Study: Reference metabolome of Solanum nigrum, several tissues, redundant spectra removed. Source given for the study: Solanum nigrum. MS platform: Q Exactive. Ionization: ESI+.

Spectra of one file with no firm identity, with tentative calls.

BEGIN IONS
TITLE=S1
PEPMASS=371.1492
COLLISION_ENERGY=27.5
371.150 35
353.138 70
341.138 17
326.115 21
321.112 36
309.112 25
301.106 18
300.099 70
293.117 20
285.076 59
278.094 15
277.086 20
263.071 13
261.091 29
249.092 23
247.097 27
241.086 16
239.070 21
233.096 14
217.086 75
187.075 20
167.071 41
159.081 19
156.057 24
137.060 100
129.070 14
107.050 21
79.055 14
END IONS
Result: Tentatively Medioresil, COc1cc(C2OCC3C(c4cc(OC)c(O)c(OC)c4)OCC23)ccc1O (C21H24O7, [M+H-H2O]+).
Annotated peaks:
- 371.150 C21H23O6+ precursor
- 353.138 C21H21O5+
- 326.115 C19H18O5+•
- 321.112 C20H17O4+
- 300.099 C17H16O5+•
- 293.117 C19H17O3+
- 285.076 C16H13O5+
- 278.094 C18H14O3+•
- 277.086 C18H13O3+
- 261.091 C18H13O2+
- 249.092 C17H13O2+
- 247.097 C14H15O4+
- 241.086 C15H13O3+
- 239.070 C15H11O3+
- 233.096 C17H13O+
- 217.086 C13H13O3+
- 187.075 C12H11O2+
- 167.071 C9H11O3+
- 159.081 C11H11O+
- 156.057 C11H8O+•
- 137.060 C8H9O2+
- 129.070 C10H9+
- 107.050 C7H7O+
- 79.055 C6H7+
Candidates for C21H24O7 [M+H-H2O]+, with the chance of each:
- Medioresil, COc1cc(C2OCC3C(c4cc(OC)c(O)c(OC)c4)OCC23)ccc1O, p=53%
- not listed, p=47%

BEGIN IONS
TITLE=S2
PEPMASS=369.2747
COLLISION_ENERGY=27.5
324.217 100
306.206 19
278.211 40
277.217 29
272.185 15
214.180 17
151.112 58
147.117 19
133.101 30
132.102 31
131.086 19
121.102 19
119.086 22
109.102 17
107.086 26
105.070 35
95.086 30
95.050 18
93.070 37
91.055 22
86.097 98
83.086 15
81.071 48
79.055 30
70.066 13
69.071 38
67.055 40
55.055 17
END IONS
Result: Best ion formula, uncertain: C20H37N2O4+.
Annotated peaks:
- 324.217 C18H30NO4+
- 306.206 C18H28NO3+
- 277.217 C18H29O2+
- 214.180 C12H24NO2+
- 151.112 C10H15O+
- 147.117 C11H15+
- 133.101 C10H13+
- 132.102 C6H14NO2+
- 131.086 C10H11+
- 121.102 C9H13+
- 119.086 C9H11+
- 109.102 C8H13+
- 107.086 C8H11+
- 105.070 C8H9+
- 95.086 C7H11+
- 95.050 C6H7O+
- 93.070 C7H9+
- 91.055 C7H7+
- 86.097 C5H12N+
- 83.086 C6H11+
- 81.071 C6H9+
- 79.055 C6H7+
- 70.066 C4H8N+
- 69.071 C5H9+
- 67.055 C5H7+
- 55.055 C4H7+

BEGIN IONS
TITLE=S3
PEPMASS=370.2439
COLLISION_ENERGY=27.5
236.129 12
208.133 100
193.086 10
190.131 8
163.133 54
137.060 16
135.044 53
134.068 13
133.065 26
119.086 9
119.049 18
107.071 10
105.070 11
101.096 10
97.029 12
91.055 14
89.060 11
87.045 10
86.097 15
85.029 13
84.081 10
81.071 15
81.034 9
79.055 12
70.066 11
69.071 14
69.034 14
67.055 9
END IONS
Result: By mass alone: 163.133 C8H19O3+, 119.086 C9H11+, 107.071 C4H11O3+, 105.070 C8H9+, 101.096 C6H13O+, 97.029 C5H5O2+, 91.055 C7H7+, 89.060 C4H9O2+, 87.045 C4H7O2+, 86.097 C5H12N+, 85.029 C4H5O2+, 84.081 C5H10N+, 81.071 C6H9+, 81.034 C5H5O+, 79.055 C6H7+, 70.066 C4H8N+, 69.071 C5H9+. No formula scored well. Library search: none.

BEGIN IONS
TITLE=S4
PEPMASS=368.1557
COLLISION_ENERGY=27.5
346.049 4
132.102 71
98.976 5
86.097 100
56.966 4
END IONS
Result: By mass alone: 132.102 C6H14NO2+, 86.097 C5H12N+. Often a marker: 86.097 (leucine or isoleucine immonium); isomers are possible. Tentative formulas, best first: C14H26NO10+ 0.61. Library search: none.

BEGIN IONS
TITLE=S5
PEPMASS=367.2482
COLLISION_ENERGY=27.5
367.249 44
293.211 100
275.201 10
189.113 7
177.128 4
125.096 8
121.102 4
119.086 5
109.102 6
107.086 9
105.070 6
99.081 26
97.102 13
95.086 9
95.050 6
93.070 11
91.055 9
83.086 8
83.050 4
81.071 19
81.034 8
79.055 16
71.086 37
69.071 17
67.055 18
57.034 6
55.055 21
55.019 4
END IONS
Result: Best ion formula, uncertain: C21H35O5+.
Annotated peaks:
- 367.249 C21H35O5+ precursor
- 293.211 C18H29O3+
- 275.201 C18H27O2+
- 189.113 C9H17O4+
- 177.128 C12H17O+
- 125.096 C8H13O+
- 121.102 C9H13+
- 119.086 C9H11+
- 109.102 C8H13+
- 107.086 C8H11+
- 105.070 C8H9+
- 99.081 C6H11O+
- 97.102 C7H13+
- 95.086 C7H11+
- 95.050 C6H7O+
- 93.070 C7H9+
- 91.055 C7H7+
- 83.086 C6H11+
- 81.071 C6H9+
- 81.034 C5H5O+
- 79.055 C6H7+
- 71.086 C5H11+
- 69.071 C5H9+
- 67.055 C5H7+
- 57.034 C3H5O+
- 55.055 C4H7+
- 55.019 C3H3O+

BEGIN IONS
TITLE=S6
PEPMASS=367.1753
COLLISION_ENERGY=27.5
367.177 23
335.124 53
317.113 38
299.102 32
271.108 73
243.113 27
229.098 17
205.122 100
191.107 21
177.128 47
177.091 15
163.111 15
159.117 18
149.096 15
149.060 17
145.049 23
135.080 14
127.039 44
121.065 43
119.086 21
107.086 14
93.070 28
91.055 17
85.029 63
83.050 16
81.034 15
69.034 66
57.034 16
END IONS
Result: Losses from the precursor: C6H10O5 to 205.122. By mass alone: 159.117 C12H15+, 149.096 C10H13O+, 135.080 C9H11O+, 127.039 C6H7O3+, 121.065 C8H9O+, 119.086 C9H11+, 107.086 C8H11+, 93.070 C7H9+, 91.055 C7H7+, 85.029 C4H5O2+, 83.050 C5H7O+, 81.034 C5H5O+. Often a marker: 91.055 (benzyl or tropylium); isomers are possible. No formula scored well. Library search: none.

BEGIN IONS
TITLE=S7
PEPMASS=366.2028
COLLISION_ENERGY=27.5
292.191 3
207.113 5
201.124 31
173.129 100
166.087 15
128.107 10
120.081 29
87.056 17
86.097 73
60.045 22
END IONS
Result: [M+H]+ of C18H27N3O5; a weak lead is Ser-Leu-Phe, CC(C)CC(NC(=O)C(N)CO)C(=O)NC(Cc1ccccc1)C(=O)O or something close to it.
Annotated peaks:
- 207.113 C11H15N2O2+
- 201.124 C9H17N2O3+
- 173.129 C8H17N2O2+
- 166.087 C9H12NO2+
- 128.107 C7H14NO+
- 120.081 C8H10N+
- 87.056 C3H7N2O+
- 86.097 C5H12N+
- 60.045 C2H6NO+
Candidates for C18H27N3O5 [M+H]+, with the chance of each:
- Ser-Leu-Phe, CC(C)CC(NC(=O)C(N)CO)C(=O)NC(Cc1ccccc1)C(=O)O, p=26%
- Ser-Ile-Phe, CCC(C)C(NC(=O)C(N)CO)C(=O)NC(Cc1ccccc1)C(=O)O, p=7%
- not listed, p=67%

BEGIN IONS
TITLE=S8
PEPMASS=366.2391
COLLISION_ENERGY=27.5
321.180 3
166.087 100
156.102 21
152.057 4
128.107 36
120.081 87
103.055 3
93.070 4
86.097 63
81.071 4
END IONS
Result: Best ion formula, uncertain: C19H32N3O4+.
Annotated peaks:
- 166.087 C9H12NO2+
- 156.102 C8H14NO2+
- 128.107 C7H14NO+
- 120.081 C8H10N+
- 86.097 C5H12N+

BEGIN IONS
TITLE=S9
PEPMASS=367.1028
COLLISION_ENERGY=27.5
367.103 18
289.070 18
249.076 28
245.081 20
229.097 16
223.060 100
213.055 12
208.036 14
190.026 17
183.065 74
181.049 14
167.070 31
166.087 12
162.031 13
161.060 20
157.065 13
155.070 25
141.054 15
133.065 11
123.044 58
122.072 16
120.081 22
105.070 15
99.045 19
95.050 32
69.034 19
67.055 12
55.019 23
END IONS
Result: By mass alone: 123.044 C7H7O2+, 122.072 C6H8N3+, 120.081 C8H10N+, 105.070 C8H9+, 99.045 C5H7O2+, 95.050 C6H7O+. Often a marker: 120.081 (phenylalanine immonium); isomers are possible. No formula scored well. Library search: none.

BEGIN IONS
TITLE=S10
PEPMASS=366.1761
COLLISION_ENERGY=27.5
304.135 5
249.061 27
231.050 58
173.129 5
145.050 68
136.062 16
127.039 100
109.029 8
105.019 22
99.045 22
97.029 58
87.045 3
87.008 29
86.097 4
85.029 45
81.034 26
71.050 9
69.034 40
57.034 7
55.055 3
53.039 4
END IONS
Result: [M+NH4]+ of C15H24O9; a weak lead is CCC=CCCOC1OC(COC(=O)CC(=O)O)C(O)C(O)C1O or something close to it.
Annotated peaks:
- 249.061 C9H13O8+
- 145.050 C6H9O4+
- 127.039 C6H7O3+
- 109.029 C6H5O2+
- 105.019 C3H5O4+
- 99.045 C5H7O2+
- 97.029 C5H5O2+
- 87.008 C3H3O3+
- 85.029 C4H5O2+
- 81.034 C5H5O+
- 71.050 C4H7O+
- 69.034 C4H5O+
- 57.034 C3H5O+
- 53.039 C4H5+
Candidates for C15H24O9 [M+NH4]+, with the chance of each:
- CCC=CCCOC1OC(COC(=O)CC(=O)O)C(O)C(O)C1O, p=43%
- not listed, p=57%

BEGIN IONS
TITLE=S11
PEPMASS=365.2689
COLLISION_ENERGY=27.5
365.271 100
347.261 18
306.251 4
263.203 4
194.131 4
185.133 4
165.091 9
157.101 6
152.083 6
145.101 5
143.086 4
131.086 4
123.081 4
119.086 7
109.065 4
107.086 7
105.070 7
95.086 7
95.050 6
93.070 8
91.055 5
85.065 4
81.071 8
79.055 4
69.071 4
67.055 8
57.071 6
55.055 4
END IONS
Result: Ion C22H37O4+, likely [M+H]+ of C22H36O4; structure open.
Annotated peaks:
- 365.271 C22H37O4+ precursor
- 194.131 C12H18O2+•
- 185.133 C14H17+
- 165.091 C10H13O2+
- 157.101 C12H13+
- 152.083 C9H12O2+•
- 145.101 C11H13+
- 143.086 C11H11+
- 131.086 C10H11+
- 123.081 C8H11O+
- 119.086 C9H11+
- 109.065 C7H9O+
- 107.086 C8H11+
- 105.070 C8H9+
- 95.086 C7H11+
- 95.050 C6H7O+
- 93.070 C7H9+
- 91.055 C7H7+
- 85.065 C5H9O+
- 81.071 C6H9+
- 79.055 C6H7+
- 69.071 C5H9+
- 67.055 C5H7+
- 57.071 C4H9+
- 55.055 C4H7+

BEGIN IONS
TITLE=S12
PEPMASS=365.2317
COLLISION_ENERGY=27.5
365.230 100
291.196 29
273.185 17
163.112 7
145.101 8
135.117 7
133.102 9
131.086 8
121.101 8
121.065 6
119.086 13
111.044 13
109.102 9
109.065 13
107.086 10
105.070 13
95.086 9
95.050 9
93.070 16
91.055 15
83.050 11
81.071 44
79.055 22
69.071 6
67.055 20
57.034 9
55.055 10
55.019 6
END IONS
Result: Tentative formulas, best first: C21H33O5+ 0.52. Assuming C21H33O5+: fragments: 291.196 C18H27O3+, 273.185 C18H25O2+, 163.112 C11H15O+, 145.101 C11H13+, 135.117 C10H15+, 133.102 C10H13+, 131.086 C10H11+, 121.101 C9H13+, 121.065 C8H9O+, 119.086 C9H11+, 111.044 C6H7O2+, 109.102 C8H13+, 109.065 C7H9O+, 107.086 C8H11+, 105.070 C8H9+, 95.086 C7H11+, 95.050 C6H7O+, 93.070 C7H9+, 91.055 C7H7+, 83.050 C5H7O+, 81.071 C6H9+, 79.055 C6H7+, 69.071 C5H9+, 67.055 C5H7+, 57.034 C3H5O+, 55.055 C4H7+, 55.019 C3H3O+. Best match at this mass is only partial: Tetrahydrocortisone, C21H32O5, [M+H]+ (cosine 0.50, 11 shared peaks).

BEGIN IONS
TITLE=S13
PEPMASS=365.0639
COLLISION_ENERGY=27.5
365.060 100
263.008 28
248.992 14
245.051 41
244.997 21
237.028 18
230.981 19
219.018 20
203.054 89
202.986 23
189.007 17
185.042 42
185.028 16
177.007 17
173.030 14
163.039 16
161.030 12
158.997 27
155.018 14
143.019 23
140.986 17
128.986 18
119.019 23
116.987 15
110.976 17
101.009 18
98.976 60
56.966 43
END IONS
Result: No formula scored well. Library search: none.

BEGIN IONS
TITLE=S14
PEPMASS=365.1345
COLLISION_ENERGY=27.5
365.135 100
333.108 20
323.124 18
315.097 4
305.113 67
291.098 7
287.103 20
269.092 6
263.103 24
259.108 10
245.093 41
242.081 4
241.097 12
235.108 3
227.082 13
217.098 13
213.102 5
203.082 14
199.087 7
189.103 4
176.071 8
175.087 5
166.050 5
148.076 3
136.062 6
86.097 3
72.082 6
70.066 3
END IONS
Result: Ion C17H21N2O7+, likely [M+H]+ of C17H20N2O7; structure open.
Annotated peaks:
- 365.135 C17H21N2O7+ precursor
- 333.108 C16H17N2O6+
- 323.124 C15H19N2O6+
- 305.113 C15H17N2O5+
- 291.098 C14H15N2O5+
- 287.103 C15H15N2O4+
- 269.092 C15H13N2O3+
- 263.103 C13H15N2O4+
- 259.108 C14H15N2O3+
- 245.093 C13H13N2O3+
- 242.081 C14H12NO3+
- 241.097 C14H13N2O2+
- 235.108 C12H15N2O3+
- 227.082 C13H11N2O2+
- 217.098 C12H13N2O2+
- 213.102 C13H13N2O+
- 203.082 C11H11N2O2+
- 199.087 C12H11N2O+
- 189.103 C11H13N2O+
- 176.071 C10H10NO2+
- 175.087 C10H11N2O+
- 166.050 C8H8NO3+
- 148.076 C9H10NO+
- 86.097 C5H12N+
- 72.082 C4H10N+
- 70.066 C4H8N+

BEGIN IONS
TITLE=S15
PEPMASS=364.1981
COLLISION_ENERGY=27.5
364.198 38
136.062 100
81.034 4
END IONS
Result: Best ion formula, uncertain: C17H26N5O4+.
Annotated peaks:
- 364.198 C17H26N5O4+ precursor
- 136.062 C5H6N5+

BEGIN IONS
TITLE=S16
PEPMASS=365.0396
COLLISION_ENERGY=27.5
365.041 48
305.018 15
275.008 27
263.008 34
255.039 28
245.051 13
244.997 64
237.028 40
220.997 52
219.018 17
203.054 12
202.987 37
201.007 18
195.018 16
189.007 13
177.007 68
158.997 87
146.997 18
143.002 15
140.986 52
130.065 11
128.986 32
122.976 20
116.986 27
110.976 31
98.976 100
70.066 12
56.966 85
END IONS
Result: Losses from the precursor: C2H4O2 to 305.018, C6H10O5 to 202.987. By mass alone: 130.065 C9H8N+. No formula scored well. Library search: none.

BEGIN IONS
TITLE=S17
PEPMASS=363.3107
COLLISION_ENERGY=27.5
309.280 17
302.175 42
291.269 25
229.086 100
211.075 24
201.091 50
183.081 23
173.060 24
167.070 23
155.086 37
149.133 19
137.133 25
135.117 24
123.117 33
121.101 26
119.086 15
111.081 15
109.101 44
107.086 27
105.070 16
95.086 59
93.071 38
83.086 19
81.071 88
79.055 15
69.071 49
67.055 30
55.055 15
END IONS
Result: Ion C20H43O5+, likely [M+H]+ of C20H42O5; structure open.
Annotated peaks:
- 309.280 C20H37O2+
- 291.269 C20H35O+
- 149.133 C11H17+
- 137.133 C10H17+
- 135.117 C10H15+
- 123.117 C9H15+
- 121.101 C9H13+
- 119.086 C9H11+
- 111.081 C7H11O+
- 109.101 C8H13+
- 107.086 C8H11+
- 105.070 C8H9+
- 95.086 C7H11+
- 93.071 C7H9+
- 83.086 C6H11+
- 81.071 C6H9+
- 79.055 C6H7+
- 69.071 C5H9+
- 67.055 C5H7+
- 55.055 C4H7+

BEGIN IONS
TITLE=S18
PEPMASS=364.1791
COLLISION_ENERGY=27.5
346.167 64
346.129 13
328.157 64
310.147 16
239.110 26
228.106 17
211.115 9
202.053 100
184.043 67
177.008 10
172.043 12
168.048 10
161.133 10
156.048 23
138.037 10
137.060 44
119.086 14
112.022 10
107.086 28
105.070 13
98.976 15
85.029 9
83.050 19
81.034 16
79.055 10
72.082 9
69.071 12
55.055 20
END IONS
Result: Best ion formula, uncertain: C16H30NO6S+.
Annotated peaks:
- 310.147 C16H24NO3S+
- 239.110 C13H19O2S+
- 228.106 C11H18NO2S+
- 211.115 C12H19OS+
- 202.053 C8H12NO3S+
- 184.043 C8H10NO2S+
- 172.043 C7H10NO2S+
- 168.048 C8H10NOS+
- 161.133 C12H17+
- 156.048 C7H10NOS+
- 138.037 C7H8NS+
- 137.060 C8H9O2+
- 119.086 C9H11+
- 112.022 C5H6NS+
- 107.086 C8H11+
- 105.070 C8H9+
- 98.976 H3O4S+
- 85.029 C4H5O2+
- 83.050 C5H7O+
- 81.034 C5H5O+
- 79.055 C6H7+
- 72.082 C4H10N+
- 69.071 C5H9+
- 55.055 C4H7+

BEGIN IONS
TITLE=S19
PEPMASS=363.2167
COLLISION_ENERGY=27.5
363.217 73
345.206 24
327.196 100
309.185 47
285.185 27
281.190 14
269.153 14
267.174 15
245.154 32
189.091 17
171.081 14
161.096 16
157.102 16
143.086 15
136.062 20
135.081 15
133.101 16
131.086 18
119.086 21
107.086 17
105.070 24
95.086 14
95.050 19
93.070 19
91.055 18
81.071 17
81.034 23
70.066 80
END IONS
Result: Losses from the precursor: H2O to 345.206, 2 H2O to 327.196, 3 H2O to 309.185. By mass alone: 157.102 C12H13+, 143.086 C11H11+, 136.062 C5H6N5+, 135.081 C9H11O+, 133.101 C10H13+, 131.086 C10H11+, 119.086 C9H11+, 107.086 C8H11+, 105.070 C8H9+, 95.086 C7H11+, 95.050 C6H7O+, 93.070 C7H9+, 91.055 C7H7+, 81.071 C6H9+, 81.034 C5H5O+. Often a marker: 136.062 (protonated adenine), 91.055 (benzyl or tropylium); isomers are possible. No formula scored well. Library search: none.
